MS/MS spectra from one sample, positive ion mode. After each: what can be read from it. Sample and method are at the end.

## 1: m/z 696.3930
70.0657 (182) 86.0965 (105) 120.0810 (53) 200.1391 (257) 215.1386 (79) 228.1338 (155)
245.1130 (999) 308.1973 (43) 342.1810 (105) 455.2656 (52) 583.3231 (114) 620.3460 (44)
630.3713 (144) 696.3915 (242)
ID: Low-mass fragments fit 86.0965 C5H12N+, 70.0657 C4H8N+. Possible markers: 70.0657 (proline immonium). Retention 7.5 min.

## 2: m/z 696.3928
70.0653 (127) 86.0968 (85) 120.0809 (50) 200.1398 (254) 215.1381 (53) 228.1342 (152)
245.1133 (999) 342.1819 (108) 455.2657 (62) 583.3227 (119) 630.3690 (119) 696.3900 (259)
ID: Low-mass fragments fit 86.0968 C5H12N+, 70.0653 C4H8N+. Retention 7.5 min.

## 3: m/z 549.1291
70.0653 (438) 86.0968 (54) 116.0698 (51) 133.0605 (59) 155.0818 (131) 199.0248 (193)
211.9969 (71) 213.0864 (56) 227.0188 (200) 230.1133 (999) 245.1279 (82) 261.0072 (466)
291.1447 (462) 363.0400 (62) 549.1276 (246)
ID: Low-mass fragments fit 116.0698 C5H10NO2+, 86.0968 C5H12N+, 70.0653 C4H8N+. Possible markers: 70.0653 (proline immonium). Retention 7.5 min.

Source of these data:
Sample origin: Burkholderia cenocepacia
Instrument: impact II
Preparation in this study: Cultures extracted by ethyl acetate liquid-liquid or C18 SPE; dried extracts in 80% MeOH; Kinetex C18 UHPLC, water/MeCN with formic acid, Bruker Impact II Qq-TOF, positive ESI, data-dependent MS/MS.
Sample metadata: medium: LB; strain: J2315; dose: 30 uM; extract: C18 solid-phase extraction; time: 24 h
Project: Burkholderia trimethoprim SCFM2vsLB
MassIVE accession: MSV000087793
